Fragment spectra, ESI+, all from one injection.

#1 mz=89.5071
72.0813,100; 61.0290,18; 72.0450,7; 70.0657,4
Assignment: Unknown. Retention time: 4.3 min.

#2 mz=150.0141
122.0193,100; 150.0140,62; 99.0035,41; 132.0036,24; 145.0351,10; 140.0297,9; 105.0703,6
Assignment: Mass differences fit H2O to 132.0036, CO to 122.0193. Retention time: 4.4 min.

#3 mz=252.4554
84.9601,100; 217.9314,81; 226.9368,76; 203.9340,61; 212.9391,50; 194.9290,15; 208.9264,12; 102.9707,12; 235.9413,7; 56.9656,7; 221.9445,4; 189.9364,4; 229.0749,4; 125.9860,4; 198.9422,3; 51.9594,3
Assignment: Likely inorganic or metal-containing ion. Retention time: 4.3 min.

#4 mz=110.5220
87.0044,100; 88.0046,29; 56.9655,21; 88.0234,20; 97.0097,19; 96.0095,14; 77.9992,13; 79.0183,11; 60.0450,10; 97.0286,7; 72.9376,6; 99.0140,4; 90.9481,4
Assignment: Unassigned. Retention time: 4.3 min.

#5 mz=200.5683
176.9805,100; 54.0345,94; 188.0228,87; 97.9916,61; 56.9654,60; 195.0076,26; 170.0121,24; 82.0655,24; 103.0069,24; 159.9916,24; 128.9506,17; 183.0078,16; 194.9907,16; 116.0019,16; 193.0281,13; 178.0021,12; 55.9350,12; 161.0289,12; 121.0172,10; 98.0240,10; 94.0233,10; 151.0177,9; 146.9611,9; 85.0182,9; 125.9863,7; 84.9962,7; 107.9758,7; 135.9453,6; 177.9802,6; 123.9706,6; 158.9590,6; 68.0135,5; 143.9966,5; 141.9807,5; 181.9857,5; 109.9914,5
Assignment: No confident match or formula. Retention time: 4.3 min.

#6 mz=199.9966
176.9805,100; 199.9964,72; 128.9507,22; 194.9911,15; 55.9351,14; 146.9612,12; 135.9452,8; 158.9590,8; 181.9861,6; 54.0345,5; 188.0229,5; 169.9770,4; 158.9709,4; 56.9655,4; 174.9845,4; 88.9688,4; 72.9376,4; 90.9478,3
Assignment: Likely inorganic or metal-containing ion. Retention time: 4.4 min.

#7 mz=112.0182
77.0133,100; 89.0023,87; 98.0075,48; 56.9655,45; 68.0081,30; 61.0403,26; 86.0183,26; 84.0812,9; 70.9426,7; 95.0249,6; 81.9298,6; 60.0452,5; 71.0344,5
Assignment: Low-mass fragments fit 60.0452 C2H6NO+. Retention time: 4.4 min.

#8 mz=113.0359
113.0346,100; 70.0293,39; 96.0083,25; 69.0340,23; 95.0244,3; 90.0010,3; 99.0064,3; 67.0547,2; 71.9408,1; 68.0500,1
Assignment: Tentatively Uracil, O=c1cc[nH]c(=O)[nH]1 (C4H4N2O2, [M+H]+). Retention time: 4.4 min.
Ranked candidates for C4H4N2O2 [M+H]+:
- Uracil, O=c1cc[nH]c(=O)[nH]1 (52%)
- something else (48%)
Peaks:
- 113.0346 precursor
- 96.0083 C4H2NO2+ loss of NH3
- 95.0244 C4H3N2O+ loss of H2O
- 70.0293 C3H4NO+ loss of HNCO

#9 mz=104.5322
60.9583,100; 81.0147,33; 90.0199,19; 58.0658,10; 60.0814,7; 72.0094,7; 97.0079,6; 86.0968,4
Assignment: No annotation. Retention time: 4.3 min.

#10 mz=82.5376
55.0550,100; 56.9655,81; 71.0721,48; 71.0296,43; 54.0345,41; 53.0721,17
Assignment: Unassigned. Retention time: 4.2 min.

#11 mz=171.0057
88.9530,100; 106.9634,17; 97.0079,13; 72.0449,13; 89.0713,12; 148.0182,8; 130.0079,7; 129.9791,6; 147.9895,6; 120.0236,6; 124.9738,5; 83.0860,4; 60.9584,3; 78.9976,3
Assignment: Unassigned. Retention time: 4.2 min.

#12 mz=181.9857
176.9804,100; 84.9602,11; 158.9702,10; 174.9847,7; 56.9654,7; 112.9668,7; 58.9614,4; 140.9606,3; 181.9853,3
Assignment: Likely inorganic or metal-containing ion. Retention time: 4.3 min.

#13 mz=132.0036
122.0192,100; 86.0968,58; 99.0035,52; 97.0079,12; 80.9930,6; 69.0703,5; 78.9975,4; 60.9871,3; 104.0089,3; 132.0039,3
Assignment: Reads as magnesium adduct ion (MgC4H5O2Na+). Retention time: 4.4 min.

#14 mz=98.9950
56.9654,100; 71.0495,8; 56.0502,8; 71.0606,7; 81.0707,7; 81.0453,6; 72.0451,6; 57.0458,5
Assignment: Likely inorganic or metal-containing ion. This scan alone may not settle the call. Retention time: 4.4 min.

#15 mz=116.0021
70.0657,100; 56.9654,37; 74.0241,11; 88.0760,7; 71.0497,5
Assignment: No annotation. Retention time: 4.3 min.

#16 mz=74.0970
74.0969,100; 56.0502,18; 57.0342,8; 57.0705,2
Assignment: Ion formula probably C4H12N+. Retention time: 4.4 min.

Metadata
MS platform: Q Exactive Plus
Setting: city: Pinson
State: AL
Extract: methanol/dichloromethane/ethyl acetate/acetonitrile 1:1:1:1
Material: backyard soil
Method: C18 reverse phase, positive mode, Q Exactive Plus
Data set: Universtiy of Oklahoma USA soils 2019
